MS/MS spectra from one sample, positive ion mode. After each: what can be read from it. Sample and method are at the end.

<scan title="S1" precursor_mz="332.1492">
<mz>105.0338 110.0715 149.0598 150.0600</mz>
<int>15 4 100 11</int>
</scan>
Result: Likely Diethylene glycol dibenzoate, O=C(OCCOCCOC(=O)c1ccccc1)c1ccccc1 or a close isomer (C18H18O5, [M+NH4]+). Eluted at 101 s.
Ranked candidates for C18H18O5 [M+NH4]+: 49% Diethylene glycol dibenzoate, O=C(OCCOCCOC(=O)c1ccccc1)c1ccccc1; 51% none of these
Peak assignments: m/z 105.0338 C7H5O+; m/z 149.0598 C9H9O2+

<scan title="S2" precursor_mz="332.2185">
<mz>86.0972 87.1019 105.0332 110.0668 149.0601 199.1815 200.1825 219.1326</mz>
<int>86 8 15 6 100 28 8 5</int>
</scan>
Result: Ion formula probably C15H30N3O5+. A better scan would help confirm this. Eluted at 53 s.
Ranked candidates for C15H29N3O5 [M+H]+: 17% Marimastat, CNC(=O)C(NC(=O)C(CC(C)C)C(O)C(=O)NO)C(C)(C)C; 7% Ile-Ile-Ser, CCC(C)C(N)C(=O)NC(C(=O)NC(CO)C(=O)O)C(C)CC; 7% Ile-Leu-Ser, CCC(C)C(N)C(=O)NC(CC(C)C)C(=O)NC(CO)C(=O)O; 5% Leu-Val-Thr, CC(C)CC(N)C(=O)NC(C(=O)NC(C(=O)O)C(C)O)C(C)C; 4% Leu-Ile-Ser, CCC(C)C(NC(=O)C(N)CC(C)C)C(=O)NC(CO)C(=O)O; 60% none of these
Peak assignments: m/z 86.0972 C5H12N+; m/z 105.0332 C7H5O+; m/z 149.0601 C9H9O2+; m/z 199.1815 C11H23N2O+

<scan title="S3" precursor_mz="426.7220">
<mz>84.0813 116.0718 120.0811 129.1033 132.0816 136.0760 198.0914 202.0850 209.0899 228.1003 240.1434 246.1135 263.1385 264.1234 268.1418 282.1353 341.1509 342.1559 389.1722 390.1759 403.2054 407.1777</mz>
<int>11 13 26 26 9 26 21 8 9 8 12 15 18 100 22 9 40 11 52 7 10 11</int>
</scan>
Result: Small ions: 132.0816 C9H10N+, 129.1033 C6H13N2O+, 120.0811 C8H10N+, 116.0718 C5H10NO2+, 84.0813 C5H10N+. Commonly read as 120.0811 (phenylalanine immonium), though other structures fit. Formula: undetermined. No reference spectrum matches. Eluted at 186 s.

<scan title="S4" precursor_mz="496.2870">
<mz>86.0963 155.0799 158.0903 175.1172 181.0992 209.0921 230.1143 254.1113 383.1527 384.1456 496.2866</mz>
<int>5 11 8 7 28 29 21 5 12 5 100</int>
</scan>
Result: Ion C22H38N7O6+, likely [M+H]+ of C22H37N7O6; structure open. Likely class: Polypeptides. A better scan would help confirm this. Eluted at 141 s.
Peak assignments: m/z 86.0963 C5H12N+; m/z 155.0799 C5H9N5O+•; m/z 209.0921 C10H13N2O3+; m/z 230.1143 C9H16N3O4+; m/z 254.1113 C6H16N5O6+; m/z 496.2866 precursor

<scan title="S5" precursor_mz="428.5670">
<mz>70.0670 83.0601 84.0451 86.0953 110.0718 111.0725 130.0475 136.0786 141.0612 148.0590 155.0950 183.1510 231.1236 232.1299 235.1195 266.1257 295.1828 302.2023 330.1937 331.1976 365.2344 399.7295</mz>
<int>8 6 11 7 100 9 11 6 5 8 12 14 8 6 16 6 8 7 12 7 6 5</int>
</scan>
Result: Small ions: 84.0451 C4H6NO+, 83.0601 C4H7N2+. Formula: undetermined. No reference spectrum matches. Eluted at 98 s.

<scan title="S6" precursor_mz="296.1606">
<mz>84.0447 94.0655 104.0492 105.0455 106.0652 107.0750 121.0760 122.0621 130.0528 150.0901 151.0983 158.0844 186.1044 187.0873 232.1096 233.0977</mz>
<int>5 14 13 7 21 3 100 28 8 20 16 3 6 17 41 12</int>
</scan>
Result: Formula candidates: C14H22N3O4+ (score 0.58, explains 70%). The first would be C14H21N3O4 as [M+H]+. Under C14H22N3O4+: fragment formulas: 232.1096 C12H14N3O2+, 187.0873 C11H11N2O+, 121.0760 C7H9N2+, 106.0652 C7H8N+, 105.0455 C6H5N2+, 104.0492 C7H6N+, 94.0655 C6H8N+, 84.0447 C4H6NO+. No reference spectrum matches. Eluted at 103 s.

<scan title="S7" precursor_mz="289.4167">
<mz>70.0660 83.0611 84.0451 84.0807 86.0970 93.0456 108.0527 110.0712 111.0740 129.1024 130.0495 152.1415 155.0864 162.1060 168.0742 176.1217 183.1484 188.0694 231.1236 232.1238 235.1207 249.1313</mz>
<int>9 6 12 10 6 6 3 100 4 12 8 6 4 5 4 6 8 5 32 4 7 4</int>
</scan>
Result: Small ions: 86.0970 C5H12N+, 84.0807 C5H10N+, 84.0451 C4H6NO+, 83.0611 C4H7N2+, 70.0660 C4H8N+. Formula: undetermined. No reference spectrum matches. Eluted at 53 s.

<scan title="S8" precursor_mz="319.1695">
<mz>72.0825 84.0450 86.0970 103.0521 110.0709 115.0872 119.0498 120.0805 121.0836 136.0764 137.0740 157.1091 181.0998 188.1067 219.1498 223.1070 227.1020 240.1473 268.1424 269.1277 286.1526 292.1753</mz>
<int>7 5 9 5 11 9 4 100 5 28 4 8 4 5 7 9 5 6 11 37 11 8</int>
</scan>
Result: Small ions: 120.0805 C8H10N+, 115.0872 C5H11N2O+, 110.0709 C5H8N3+, 86.0970 C5H12N+. Commonly read as 120.0805 (phenylalanine immonium), though other structures fit. Formula: undetermined. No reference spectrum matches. Eluted at 93 s.

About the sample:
Source given for the study: food metagenome
Instrument: maXis
Material: food and beverage
Extract: ethanol
Method: C18 RP-UHPLC, Bruker maXis Impact Q-TOF, positive mode LC-MS/MS
Study: Global Foodomics dataset 3500
